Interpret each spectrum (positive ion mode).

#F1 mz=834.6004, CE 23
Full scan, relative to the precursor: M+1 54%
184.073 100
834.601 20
Likely formula C48H84NO8P ([M+H]+, ion C48H85NO8P+). A better scan would help confirm this. Retention 7.5 min.
Fragment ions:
  834.601: C48H85NO8P+ precursor
  184.073: C5H15NO4P+

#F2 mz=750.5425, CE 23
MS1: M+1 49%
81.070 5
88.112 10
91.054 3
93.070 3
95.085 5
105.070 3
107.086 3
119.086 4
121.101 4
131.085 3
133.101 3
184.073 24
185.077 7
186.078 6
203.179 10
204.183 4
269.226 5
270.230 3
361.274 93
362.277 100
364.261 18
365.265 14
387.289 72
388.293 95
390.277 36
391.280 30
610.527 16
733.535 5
Ion formula C43H77NO7P+; adduct and structure open. Retention 7.5 min.

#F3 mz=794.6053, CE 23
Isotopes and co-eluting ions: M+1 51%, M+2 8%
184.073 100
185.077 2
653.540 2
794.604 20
Likely formula C46H84NO7P ([M+H]+, ion C46H85NO7P+). Retention 7.5 min.
Fragment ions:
  794.604: C46H85NO7P+ precursor
  184.073: C5H15NO4P+

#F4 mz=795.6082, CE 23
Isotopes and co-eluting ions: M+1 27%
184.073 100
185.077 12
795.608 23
Likely the lipid PC O-38:5 (C46H84NO7P, [M+H]+). What was isolated is the M+1 isotope of that ion. Retention 7.5 min.

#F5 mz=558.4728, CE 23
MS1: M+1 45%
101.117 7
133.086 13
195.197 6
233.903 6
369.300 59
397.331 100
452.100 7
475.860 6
Tentative composition C32H64NO6+. Retention 7.6 min.
Fragment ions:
  397.331: C24H45O4+ (loss of C8H19NO2)
  369.300: C22H41O4+ (loss of C10H23NO2)

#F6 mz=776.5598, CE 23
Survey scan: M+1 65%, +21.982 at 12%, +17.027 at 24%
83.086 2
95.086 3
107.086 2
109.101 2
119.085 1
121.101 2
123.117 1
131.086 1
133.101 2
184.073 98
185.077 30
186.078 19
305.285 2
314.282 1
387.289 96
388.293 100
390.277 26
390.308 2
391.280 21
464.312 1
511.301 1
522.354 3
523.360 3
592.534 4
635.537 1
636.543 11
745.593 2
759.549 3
Ion formula C45H79NO7P+; adduct and structure open. Class: Glycerophospholipids. A better scan would help confirm this. Retention 7.6 min.
Fragment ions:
  390.277: C20H41NO4P+
  387.289: C25H39O3+
  184.073: C5H15NO4P+

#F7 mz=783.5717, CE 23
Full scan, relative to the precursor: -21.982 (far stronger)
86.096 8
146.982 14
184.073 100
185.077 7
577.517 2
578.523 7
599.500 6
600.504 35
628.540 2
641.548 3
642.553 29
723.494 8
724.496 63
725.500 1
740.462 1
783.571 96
Neutral losses: C3H9N to 724.496, C2H8NO4P to 642.553. No formula scored well. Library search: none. Retention 7.7 min.

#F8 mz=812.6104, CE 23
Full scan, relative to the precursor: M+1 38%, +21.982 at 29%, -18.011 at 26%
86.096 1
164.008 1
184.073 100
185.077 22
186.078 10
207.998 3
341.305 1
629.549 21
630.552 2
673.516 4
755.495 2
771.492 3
Likely the lipid PC 38:4 (C46H84NO8P, [M+H]+). What was isolated is the M+2 isotope of that ion. Retention 7.7 min.

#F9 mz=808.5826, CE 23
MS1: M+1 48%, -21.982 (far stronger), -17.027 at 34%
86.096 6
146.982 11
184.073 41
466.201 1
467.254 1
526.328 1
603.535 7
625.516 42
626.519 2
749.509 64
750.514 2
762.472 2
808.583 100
Tentative composition C44H84NNaO8P+. Class: Glycerophospholipids. A better scan would help confirm this. Retention 7.7 min.
Fragment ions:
  808.583: C44H84NNaO8P+ precursor
  749.509: C41H75NaO8P+ (loss of C3H9N)
  603.535: C39H71O4+
  146.982: C2H5NaO4P+
  86.096: C5H12N+

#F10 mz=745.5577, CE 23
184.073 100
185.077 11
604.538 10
Ion formula C41H79NO8P+; adduct and structure open. What was isolated is the M+1 isotope of that ion. The spectrum may be mixed. Retention 7.7 min.

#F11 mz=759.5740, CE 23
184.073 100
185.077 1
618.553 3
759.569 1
Likely the lipid PC 34:2 (C42H80NO8P, [M+H]+). What was isolated is the M+1 isotope of that ion. The spectrum may be mixed. Retention 7.7 min.

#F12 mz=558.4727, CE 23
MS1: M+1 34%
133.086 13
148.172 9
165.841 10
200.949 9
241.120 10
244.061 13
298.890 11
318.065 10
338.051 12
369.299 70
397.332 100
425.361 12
Likely formula C32H60O6 ([M+NH4]+, ion C32H64NO6+). Retention 7.8 min.
Fragment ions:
  397.332: C24H45O4+ (loss of C8H19NO2)
  369.299: C22H41O4+ (loss of C10H23NO2)

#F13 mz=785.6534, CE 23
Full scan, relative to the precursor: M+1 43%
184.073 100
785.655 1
Likely the lipid SM 40:2;O2 (C45H89N2O6P, [M+H]+). This ion alone may not settle the call. Retention 7.8 min.
Fragment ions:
  785.655: C45H90N2O6P+ precursor
  184.073: C5H15NO4P+

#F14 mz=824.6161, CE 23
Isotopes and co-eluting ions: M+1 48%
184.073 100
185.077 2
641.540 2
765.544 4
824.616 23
Likely formula C47H86NO8P ([M+H]+, ion C47H87NO8P+). Retention 7.8 min.
Fragment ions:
  824.616: C47H87NO8P+ precursor
  184.073: C5H15NO4P+

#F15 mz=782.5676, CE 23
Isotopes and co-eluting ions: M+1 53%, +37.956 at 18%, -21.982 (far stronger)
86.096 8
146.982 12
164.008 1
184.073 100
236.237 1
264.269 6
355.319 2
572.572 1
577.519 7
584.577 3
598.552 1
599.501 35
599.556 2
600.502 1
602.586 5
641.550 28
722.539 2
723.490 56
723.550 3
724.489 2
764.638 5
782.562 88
Neutral losses: C2H8NO4P to 641.550. No formula scored well. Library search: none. Retention 7.8 min.

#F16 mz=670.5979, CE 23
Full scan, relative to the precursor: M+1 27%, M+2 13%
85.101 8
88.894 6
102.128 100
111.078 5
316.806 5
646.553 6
Tentative composition C40H80NO6+. A better scan would help confirm this. Retention 7.8 min.
Fragment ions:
  102.128: C6H16N+
  85.101: C6H13+

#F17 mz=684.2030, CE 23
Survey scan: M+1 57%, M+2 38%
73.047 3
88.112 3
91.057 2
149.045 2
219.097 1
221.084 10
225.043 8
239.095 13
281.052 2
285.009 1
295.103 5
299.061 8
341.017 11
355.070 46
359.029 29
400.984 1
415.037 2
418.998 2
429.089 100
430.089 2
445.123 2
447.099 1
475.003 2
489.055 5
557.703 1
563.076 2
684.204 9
Likely siloxane background ion. Retention 7.8 min.

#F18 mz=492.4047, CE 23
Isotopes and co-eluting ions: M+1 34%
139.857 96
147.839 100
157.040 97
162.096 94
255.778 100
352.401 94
Tentative composition C30H54NO4+. A better scan would help confirm this. Much of the strong signal is not assigned to this ion. Retention 7.9 min.

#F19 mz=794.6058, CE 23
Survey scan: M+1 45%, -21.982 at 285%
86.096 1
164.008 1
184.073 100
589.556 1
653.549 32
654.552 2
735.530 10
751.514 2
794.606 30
Likely formula C46H84NO7P ([M+H]+, ion C46H85NO7P+). Class: Glycerophospholipids. Retention 7.9 min.
Fragment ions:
  794.606: C46H85NO7P+ precursor
  184.073: C5H15NO4P+

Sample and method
Sample origin: Homo sapiens
MS platform: Thermo Orbitrap Exploris 240
Strain: HFF-hTERT fibroblasts
Material: cultured fibroblast cells
Treatment: mock infection
Time: 24 hours post infection
Run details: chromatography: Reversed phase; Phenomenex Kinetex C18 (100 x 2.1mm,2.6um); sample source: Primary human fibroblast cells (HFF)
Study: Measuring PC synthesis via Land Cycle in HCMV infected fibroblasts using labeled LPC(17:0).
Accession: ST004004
